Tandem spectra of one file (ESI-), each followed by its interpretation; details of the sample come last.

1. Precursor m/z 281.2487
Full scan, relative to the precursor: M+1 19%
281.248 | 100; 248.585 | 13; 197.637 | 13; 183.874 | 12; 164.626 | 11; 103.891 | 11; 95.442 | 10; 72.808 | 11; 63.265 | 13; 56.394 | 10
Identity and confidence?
Ion formula C18H33O2-; adduct and structure open. A better scan would help confirm this. Much of the strong signal is not assigned to this ion. RT = 16.1 min CE 77.

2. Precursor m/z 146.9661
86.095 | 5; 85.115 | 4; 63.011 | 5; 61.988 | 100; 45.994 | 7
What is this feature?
Reads as inorganic or metal-containing ion. A better scan would help confirm this. (p = 0.78). RT = 16.1 min CE 77.

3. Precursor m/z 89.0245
89.025 | 100 = precursor; 81.904 | 9; 43.019 | 32 = C2H3O- (CH2O2 lost); 41.467 | 8
What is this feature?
Ion formula C3H5O3-; adduct and structure open. A better scan would help confirm this. (p = 0.98). RT = 16.1 min CE 77.

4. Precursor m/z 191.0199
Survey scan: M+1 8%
111.009 | 86 = C5H3O3- (CH4O4 lost); 108.668 | 28; 87.009 | 100 = C3H3O3-; 52.611 | 35; 47.715 | 31
Annotation?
[M-H]- of C6H8O7; probably Citric acid, O=C(O)CC(O)(CC(=O)O)C(=O)O or a near isomer. (p = 0.70). RT = 16.1 min CE 77.
Chance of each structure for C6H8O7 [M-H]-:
  Citric acid, O=C(O)CC(O)(CC(=O)O)C(=O)O, p=0.44
  not listed, p=0.56

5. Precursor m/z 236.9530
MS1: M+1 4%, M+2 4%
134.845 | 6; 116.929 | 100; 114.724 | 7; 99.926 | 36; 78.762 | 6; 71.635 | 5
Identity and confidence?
Reads as inorganic or metal-containing ion. A better scan would help confirm this. (p = 0.78). RT = 16.1 min CE 77.

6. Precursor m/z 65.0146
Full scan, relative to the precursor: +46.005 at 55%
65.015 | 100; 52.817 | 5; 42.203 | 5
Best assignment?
Best ion formula, uncertain: C3HN2-. A better scan would help confirm this. RT = 16.1 min CE 77.

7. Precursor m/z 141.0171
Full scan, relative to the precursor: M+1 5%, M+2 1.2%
59.014 | 100 = C2H3O2- (C2H3NaO2 lost)
Which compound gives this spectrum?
Ion formula C4H6NaO4-; adduct and structure open. This ion alone may not settle the call. (p = 0.93). RT = 16.1 min CE 77.

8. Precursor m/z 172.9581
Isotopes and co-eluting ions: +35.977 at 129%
154.948 | 100 = C2H3O4S2- (H2O lost); 86.715 | 3; 76.970 | 29 = CHO2S- (CH4O3S lost); 59.095 | 3; 52.058 | 2
Annotation?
Best ion formula, uncertain: C2H5O5S2-. A better scan would help confirm this. (p = 0.88). RT = 16.1 min CE 77.

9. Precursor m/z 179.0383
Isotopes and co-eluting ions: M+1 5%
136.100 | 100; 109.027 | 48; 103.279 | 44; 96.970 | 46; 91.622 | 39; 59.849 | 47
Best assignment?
Best ion formula, uncertain: C6H11O4S-. A better scan would help confirm this. Much of the strong signal is not assigned to this ion. RT = 16.1 min CE 77.

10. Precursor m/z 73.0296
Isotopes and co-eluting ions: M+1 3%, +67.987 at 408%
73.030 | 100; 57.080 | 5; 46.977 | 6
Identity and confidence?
Best ion formula, uncertain: C3H5O2-. A better scan would help confirm this. RT = 16.1 min CE 77.

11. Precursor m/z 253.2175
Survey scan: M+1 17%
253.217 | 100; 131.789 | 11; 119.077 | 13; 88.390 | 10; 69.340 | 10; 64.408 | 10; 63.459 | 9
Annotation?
Ion formula C16H29O2-; adduct and structure open. A better scan would help confirm this. RT = 16.1 min CE 77.

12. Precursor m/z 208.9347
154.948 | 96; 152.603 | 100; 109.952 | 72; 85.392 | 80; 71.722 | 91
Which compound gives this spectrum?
Best ion formula, uncertain: C5H3Cl2N2OS-. A better scan would help confirm this. Much of the strong signal is not assigned to this ion. RT = 16.1 min CE 77.

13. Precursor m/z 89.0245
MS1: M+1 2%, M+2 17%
89.025 | 100 = precursor; 77.554 | 9; 43.019 | 49 = C2H3O- (CH2O2 lost); 41.004 | 10 = C2HO- (CH4O2 lost)
What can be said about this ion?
Ion formula C3H5O3-; adduct and structure open. (p = 1.00). RT = 16.1 min CE 77.

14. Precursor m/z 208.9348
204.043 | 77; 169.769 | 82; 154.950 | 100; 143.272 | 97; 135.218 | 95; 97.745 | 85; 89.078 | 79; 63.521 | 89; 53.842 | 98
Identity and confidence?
Best ion formula, uncertain: C5H3Cl2N2OS-. A better scan would help confirm this. Much of the strong signal is not assigned to this ion. RT = 16.1 min CE 77.

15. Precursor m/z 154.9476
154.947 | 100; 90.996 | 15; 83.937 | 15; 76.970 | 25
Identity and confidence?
Best ion formula, uncertain: C2H3O4S2-. A better scan would help confirm this. The spectrum may be mixed. RT = 16.1 min CE 77.

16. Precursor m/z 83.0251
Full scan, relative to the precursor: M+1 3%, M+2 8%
83.025 | 100 = precursor; 68.002 | 8 = C2N2O-•; 66.612 | 5; 59.803 | 5; 44.143 | 5; 41.015 | 47
Annotation?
C3H3N2O-; most likely C3H4N2O as [M-H]-. No structure assigned. (p = 0.99). RT = 16.1 min CE 77.
Chance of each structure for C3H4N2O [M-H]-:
  N-cyanoacetamide, CC(=O)NC#N, p=0.39
  not listed, p=0.61

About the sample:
Organism or sample type: Escherichia coli
Mass spectrometer: Thermo Orbitrap Exploris 240
Preparation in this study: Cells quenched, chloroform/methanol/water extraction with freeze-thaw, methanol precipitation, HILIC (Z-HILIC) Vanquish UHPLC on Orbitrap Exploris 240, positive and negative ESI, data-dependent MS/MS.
This injection: material: bacterial cell pellet; time: 0 h; dose: 4x MIC; strain: clinical isolate
Project: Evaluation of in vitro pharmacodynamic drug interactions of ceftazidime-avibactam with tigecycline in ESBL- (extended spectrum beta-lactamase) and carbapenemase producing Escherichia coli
